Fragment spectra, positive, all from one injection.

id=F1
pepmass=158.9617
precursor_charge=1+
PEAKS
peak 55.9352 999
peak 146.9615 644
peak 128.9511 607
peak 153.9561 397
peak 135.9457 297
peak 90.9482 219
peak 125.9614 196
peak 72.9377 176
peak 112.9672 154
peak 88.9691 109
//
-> Likely inorganic or metal-containing ion. RT = 5.6 min

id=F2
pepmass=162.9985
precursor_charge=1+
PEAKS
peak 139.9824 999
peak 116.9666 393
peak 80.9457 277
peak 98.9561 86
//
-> Likely inorganic or metal-containing ion. RT = 5.7 min

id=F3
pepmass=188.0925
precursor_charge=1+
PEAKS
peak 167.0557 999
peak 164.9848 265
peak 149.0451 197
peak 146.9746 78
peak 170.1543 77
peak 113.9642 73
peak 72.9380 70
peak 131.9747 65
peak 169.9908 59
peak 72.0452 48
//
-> Likely siloxane background ion. RT = 5.8 min

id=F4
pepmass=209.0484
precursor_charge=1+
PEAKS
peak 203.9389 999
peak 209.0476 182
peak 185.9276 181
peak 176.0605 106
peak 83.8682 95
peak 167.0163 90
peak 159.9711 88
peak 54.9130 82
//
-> Likely inorganic or metal-containing ion. A better scan would help confirm this. RT = 5.9 min

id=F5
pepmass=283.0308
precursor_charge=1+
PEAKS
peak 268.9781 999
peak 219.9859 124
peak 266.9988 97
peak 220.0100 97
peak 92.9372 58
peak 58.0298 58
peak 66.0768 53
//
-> Likely inorganic or metal-containing ion. A better scan would help confirm this. RT = 5.9 min

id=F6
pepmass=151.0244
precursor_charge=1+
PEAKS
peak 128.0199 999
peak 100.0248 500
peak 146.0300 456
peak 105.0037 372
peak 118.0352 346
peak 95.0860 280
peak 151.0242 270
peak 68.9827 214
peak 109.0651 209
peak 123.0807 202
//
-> Formula: undetermined. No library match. RT = 6.0 min

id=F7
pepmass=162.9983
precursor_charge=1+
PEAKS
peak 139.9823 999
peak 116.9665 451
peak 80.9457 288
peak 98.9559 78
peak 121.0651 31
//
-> Likely inorganic or metal-containing ion. RT = 6.1 min

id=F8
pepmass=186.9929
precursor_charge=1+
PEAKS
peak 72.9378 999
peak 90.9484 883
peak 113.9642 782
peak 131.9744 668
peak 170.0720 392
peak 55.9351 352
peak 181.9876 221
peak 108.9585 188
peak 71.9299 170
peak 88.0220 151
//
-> Likely inorganic or metal-containing ion. RT = 6.1 min

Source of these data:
Acquired on: Q Exactive HF
Study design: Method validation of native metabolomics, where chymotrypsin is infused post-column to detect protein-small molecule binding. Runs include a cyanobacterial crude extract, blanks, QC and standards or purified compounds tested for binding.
Run details: run type: pooled QC
Project: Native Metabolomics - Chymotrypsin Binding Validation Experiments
